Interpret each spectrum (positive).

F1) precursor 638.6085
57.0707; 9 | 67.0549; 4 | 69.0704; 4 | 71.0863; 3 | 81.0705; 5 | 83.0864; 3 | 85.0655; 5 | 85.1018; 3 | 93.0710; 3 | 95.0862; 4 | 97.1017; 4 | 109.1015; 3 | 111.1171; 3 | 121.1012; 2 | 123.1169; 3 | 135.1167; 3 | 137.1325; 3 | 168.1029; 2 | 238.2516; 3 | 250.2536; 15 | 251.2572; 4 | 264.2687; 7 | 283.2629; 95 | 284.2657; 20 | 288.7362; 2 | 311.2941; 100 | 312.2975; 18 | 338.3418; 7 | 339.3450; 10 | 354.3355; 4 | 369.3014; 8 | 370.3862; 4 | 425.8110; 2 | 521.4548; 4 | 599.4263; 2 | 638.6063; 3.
Fragment formulas: 283.2629 C18H35O2+, 250.2536 C17H32N+, 57.0707 C4H9+. The ion is C40H80NO4+. Eluted at 25.8 min.

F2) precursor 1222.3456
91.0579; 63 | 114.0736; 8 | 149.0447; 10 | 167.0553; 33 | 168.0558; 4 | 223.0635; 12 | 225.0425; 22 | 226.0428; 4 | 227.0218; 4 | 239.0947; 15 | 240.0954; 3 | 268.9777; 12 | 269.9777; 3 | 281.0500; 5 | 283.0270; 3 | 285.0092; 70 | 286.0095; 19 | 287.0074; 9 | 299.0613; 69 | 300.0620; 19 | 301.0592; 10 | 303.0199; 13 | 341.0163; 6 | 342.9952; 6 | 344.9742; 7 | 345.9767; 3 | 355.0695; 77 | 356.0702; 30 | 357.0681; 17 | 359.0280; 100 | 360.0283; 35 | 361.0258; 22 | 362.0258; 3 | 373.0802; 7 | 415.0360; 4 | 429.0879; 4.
Reads as siloxane background ion. Eluted at 25.9 min.

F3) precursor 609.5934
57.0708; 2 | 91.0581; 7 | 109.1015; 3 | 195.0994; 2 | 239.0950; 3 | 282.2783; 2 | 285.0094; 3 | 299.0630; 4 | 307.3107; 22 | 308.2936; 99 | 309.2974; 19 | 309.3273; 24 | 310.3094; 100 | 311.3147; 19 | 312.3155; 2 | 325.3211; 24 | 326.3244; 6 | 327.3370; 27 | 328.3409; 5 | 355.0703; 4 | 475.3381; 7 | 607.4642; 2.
Tentative composition C38H77N2O3+. This spectrum alone may not be enough to confirm it. Eluted at 25.9 min.

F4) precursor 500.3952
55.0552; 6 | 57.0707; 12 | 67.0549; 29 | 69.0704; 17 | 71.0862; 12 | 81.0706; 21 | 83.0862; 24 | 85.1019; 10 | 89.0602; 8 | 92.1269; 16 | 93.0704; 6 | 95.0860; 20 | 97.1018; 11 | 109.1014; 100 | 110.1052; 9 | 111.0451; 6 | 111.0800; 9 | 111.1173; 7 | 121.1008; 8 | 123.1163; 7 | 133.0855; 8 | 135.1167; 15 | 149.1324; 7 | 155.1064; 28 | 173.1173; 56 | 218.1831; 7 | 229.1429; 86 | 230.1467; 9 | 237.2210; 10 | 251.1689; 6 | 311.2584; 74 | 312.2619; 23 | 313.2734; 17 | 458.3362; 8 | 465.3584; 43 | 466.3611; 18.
Main product ions: 465.3584 C28H49O5+, 311.2584 C19H35O3+, 173.1173 C9H17O3+, 155.1064 C9H15O2+, 109.1014 C8H13+, 67.0549 C5H7+. C28H54NO6+; most likely C28H50O6 as [M+NH4]+. No structure assigned. Likely class: Glycerolipids. Eluted at 25.9 min.

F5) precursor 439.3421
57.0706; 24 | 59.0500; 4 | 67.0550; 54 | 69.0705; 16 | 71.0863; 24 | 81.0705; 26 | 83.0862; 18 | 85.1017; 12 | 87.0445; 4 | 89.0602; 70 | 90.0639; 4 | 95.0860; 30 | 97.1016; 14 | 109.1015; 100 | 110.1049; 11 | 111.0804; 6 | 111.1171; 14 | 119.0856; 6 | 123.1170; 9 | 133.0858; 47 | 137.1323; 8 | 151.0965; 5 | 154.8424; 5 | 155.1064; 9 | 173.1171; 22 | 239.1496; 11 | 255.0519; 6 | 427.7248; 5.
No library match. No formula scored well. Small ions: 133.0858 C6H13O3+, 109.1015 C8H13+, 89.0602 C4H9O2+. Possible markers: 133.0858 (polyethylene glycol unit), 89.0602 (polyethylene glycol unit). Eluted at 25.9 min.

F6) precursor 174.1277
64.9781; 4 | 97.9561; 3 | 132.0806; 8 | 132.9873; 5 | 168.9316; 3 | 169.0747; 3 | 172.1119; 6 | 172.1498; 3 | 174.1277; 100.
C12H16N+; most likely C12H15N as [M+H]+. No structure assigned. Eluted at 25.9 min.

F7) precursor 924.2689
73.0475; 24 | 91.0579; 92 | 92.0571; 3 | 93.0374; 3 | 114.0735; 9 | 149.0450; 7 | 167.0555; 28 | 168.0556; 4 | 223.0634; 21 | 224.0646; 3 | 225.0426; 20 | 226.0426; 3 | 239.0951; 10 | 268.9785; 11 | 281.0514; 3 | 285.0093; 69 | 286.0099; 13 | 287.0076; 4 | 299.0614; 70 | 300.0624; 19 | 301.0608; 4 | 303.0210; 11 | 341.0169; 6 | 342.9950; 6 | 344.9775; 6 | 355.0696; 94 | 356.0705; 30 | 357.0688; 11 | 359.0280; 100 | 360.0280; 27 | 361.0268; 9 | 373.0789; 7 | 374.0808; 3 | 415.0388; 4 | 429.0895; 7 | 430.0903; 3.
Reads as siloxane background ion. Eluted at 25.9 min.

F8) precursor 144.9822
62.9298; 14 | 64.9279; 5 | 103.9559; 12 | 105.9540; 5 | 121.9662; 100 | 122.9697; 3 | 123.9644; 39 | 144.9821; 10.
Reads as inorganic or metal-containing ion. Eluted at 26.0 min.

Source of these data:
Species: Streptomyces nojiriensis
MS platform: Q Exactive HF
Study design: Test upload of LC-MS data from Streptomyces nojiriensis, strain JCM3382, with three runs that appear to be replicates.
Sample metadata: strain: JCM3382
Study: Test upload 20210730 test Data set
Repository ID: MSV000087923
